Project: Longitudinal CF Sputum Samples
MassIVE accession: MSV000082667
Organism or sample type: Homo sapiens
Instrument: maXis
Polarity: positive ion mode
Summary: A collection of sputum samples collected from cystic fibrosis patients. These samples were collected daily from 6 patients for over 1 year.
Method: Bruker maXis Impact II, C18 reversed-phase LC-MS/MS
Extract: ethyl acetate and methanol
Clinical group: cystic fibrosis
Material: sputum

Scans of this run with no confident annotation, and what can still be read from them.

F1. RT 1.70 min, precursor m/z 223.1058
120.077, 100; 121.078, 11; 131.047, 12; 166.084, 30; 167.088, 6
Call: Likely Glycyl-phenylalanine, NCC(=O)NC(Cc1ccccc1)C(=O)O or a close isomer (C11H14N2O3, [M+H]+). Class: Carboxylic acids and derivatives. A better scan would help confirm this.
Ranked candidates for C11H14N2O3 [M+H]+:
Glycyl-phenylalanine, NCC(=O)NC(Cc1ccccc1)C(=O)O 0.84
something else 0.16

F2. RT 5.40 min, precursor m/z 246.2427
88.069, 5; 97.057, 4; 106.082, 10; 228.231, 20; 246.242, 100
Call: C14H32NO2+; most likely C14H31NO2 as [M+H]+. No structure assigned.
Peaks:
246.242 C14H32NO2+ precursor
228.231 C14H30NO+ loss of H2O

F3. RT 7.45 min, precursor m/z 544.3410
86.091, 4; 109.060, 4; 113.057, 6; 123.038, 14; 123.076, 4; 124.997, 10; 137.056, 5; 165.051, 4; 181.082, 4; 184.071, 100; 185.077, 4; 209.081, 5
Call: Likely the lipid LPC 20:4 (C28H50NO7P, [M+H]+). A better scan would help confirm this.
Peaks:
209.081 C11H13O4+
184.071 C5H15NO4P+

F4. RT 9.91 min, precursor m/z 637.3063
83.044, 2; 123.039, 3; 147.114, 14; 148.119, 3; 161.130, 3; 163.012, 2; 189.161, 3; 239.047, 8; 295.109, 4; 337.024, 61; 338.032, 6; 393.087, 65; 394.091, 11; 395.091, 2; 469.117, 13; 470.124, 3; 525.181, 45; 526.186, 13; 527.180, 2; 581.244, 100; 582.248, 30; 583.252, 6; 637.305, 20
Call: Tentative composition C33H51O8P2+.
Peaks:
637.305 C33H51O8P2+ precursor
581.244 C29H43O8P2+ loss of C4H8
525.181 C25H35O8P2+
469.117 C21H27O8P2+
393.087 C15H23O8P2+
Ranked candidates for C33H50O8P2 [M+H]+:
CC(C)(C)c1ccc(OP2(=O)OCC3(CO2)COP(=O)(Oc2ccc(C(C)(C)C)cc2C(C)(C)C)OC3)c(C(C)(C)C)c1 0.47
something else 0.53

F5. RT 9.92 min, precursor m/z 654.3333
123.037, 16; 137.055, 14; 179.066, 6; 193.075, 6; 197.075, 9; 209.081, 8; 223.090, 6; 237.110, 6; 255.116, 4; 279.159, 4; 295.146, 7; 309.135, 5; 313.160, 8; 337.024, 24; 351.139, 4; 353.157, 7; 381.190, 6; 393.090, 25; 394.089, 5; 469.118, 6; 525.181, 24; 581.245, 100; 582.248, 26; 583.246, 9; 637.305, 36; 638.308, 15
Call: Tentative composition C33H54NO8P2+. The call may need more than this one scan.
Peaks:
637.305 C33H51O8P2+ loss of NH3
581.245 C29H43O8P2+ loss of C4H11N
525.181 C25H35O8P2+
469.118 C21H27O8P2+
313.160 C23H21O+
279.159 C16H23O4+
237.110 C13H17O4+
209.081 C11H13O4+

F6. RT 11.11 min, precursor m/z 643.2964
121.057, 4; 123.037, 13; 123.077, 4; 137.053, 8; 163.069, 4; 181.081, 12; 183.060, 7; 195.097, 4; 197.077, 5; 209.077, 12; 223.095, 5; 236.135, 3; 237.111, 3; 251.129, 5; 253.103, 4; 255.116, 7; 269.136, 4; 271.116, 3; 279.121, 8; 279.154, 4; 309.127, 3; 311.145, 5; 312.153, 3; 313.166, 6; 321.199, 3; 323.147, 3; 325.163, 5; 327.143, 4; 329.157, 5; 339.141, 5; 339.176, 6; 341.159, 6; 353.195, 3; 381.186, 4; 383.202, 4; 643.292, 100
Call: Tentative composition C33H50NaO7P2+. This ion alone may not settle the call.

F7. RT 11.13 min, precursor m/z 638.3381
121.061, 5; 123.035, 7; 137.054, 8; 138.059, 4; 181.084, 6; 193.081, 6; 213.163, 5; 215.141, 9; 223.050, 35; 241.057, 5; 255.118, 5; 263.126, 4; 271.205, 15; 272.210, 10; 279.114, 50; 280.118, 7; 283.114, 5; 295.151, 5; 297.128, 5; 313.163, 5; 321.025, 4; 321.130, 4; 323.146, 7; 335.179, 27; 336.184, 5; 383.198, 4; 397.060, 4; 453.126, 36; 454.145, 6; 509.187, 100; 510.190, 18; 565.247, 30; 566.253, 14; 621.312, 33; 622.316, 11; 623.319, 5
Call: Tentatively CC(C)(C)c1ccc(OP2OCC3(CO2)COP(=O)(Oc2ccc(C(C)(C)C)cc2C(C)(C)C)OC3)c(C(C)(C)C)c1 (C33H50O7P2, [M+NH4]+).
Peaks:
621.312 C33H51O7P2+ loss of NH3
565.247 C29H43O7P2+ loss of C4H11N
509.187 C25H35O7P2+
397.060 C17H19O7P2+
297.128 C22H17O+
271.205 C19H27O+
263.126 C15H19O4+
215.141 C15H19O+
213.163 C16H21+
Ranked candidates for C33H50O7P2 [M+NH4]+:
CC(C)(C)c1ccc(OP2OCC3(CO2)COP(=O)(Oc2ccc(C(C)(C)C)cc2C(C)(C)C)OC3)c(C(C)(C)C)c1 0.51
something else 0.49

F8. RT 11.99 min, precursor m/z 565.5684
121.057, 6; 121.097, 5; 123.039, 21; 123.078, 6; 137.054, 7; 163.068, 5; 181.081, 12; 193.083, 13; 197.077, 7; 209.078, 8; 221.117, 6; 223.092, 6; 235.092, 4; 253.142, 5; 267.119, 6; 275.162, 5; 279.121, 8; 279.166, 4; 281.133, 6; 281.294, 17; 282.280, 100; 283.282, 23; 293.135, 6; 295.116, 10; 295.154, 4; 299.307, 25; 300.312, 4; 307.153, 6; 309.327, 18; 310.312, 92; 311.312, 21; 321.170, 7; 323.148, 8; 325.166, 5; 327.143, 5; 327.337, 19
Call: Tentative composition C36H73N2O2+. A better scan would help confirm this.
Peaks:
327.337 C20H43N2O+
310.312 C20H40NO+
309.327 C20H41N2+
299.307 C18H39N2O+
282.280 C18H36NO+
281.294 C18H37N2+
121.097 C4H13N2O2+
Ranked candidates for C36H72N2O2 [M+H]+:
N-[2-(hexadecanoylamino)ethyl]octadecanamide, CCCCCCCCCCCCCCCCCC(=O)NCCNC(=O)CCCCCCCCCCCCCCC 0.25
N-[4-(hexadecanoylamino)butyl]hexadecanamide, CCCCCCCCCCCCCCCC(=O)NCCCCNC(=O)CCCCCCCCCCCCCCC 0.07
something else 0.68

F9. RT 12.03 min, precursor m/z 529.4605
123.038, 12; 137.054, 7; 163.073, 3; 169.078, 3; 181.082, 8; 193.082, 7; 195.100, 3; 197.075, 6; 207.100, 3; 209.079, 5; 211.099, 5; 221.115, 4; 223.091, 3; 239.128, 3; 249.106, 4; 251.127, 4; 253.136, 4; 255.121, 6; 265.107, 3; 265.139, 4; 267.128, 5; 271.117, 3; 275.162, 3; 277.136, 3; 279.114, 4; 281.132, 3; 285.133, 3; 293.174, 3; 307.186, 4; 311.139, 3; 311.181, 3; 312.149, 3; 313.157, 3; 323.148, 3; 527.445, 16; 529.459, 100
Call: Tentative composition C33H62NaO3+. This ion alone may not settle the call.

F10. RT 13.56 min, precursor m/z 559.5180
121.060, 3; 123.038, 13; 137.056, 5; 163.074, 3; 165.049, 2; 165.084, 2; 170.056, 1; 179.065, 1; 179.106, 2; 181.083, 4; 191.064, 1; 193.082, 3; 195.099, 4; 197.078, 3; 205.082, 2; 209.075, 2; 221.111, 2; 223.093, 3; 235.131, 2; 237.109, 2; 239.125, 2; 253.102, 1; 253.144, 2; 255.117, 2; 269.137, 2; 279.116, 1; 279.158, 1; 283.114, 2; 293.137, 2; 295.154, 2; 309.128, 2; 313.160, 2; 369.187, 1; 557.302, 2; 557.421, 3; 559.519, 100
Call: Composition C34H68N2NaO2+; not identified further. This ion alone may not settle the call.

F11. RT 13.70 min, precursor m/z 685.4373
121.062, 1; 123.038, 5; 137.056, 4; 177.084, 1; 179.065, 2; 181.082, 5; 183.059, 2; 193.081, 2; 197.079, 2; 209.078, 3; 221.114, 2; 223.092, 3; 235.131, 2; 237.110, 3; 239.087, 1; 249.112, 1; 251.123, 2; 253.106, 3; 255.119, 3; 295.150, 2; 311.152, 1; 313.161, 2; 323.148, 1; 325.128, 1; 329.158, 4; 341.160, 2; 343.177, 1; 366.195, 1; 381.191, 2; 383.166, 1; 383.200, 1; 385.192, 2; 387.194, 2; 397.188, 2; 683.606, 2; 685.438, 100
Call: Tentative composition C42H63NaO4P+. This ion alone may not settle the call.

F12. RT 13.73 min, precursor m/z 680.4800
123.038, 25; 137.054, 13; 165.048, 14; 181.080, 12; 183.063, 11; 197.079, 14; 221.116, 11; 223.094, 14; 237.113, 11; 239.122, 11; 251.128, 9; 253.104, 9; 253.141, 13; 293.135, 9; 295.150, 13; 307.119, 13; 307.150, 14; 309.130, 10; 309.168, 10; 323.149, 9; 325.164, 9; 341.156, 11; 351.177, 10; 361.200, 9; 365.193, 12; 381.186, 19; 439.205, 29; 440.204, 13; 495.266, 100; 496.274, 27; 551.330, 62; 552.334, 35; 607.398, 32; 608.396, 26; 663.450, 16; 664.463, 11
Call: Tentatively Tris(2,4-di-tert-butylphenyl)phosphate, CC(C)(C)c1ccc(OP(=O)(Oc2ccc(C(C)(C)C)cc2C(C)(C)C)Oc2ccc(C(C)(C)C)cc2C(C)(C)C)c(C(C)(C)C)c1 (C42H63O4P, [M+NH4]+). Class: Organic phosphoric acids and derivatives. A better scan would help confirm this.
Peaks:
663.450 C42H64O4P+ loss of NH3
551.330 C34H48O4P+
495.266 C30H40O4P+
439.205 C26H32O4P+
307.150 C24H19+
Ranked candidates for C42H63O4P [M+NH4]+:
Tris(2,4-di-tert-butylphenyl)phosphate, CC(C)(C)c1ccc(OP(=O)(Oc2ccc(C(C)(C)C)cc2C(C)(C)C)Oc2ccc(C(C)(C)C)cc2C(C)(C)C)c(C(C)(C)C)c1 0.69
something else 0.31
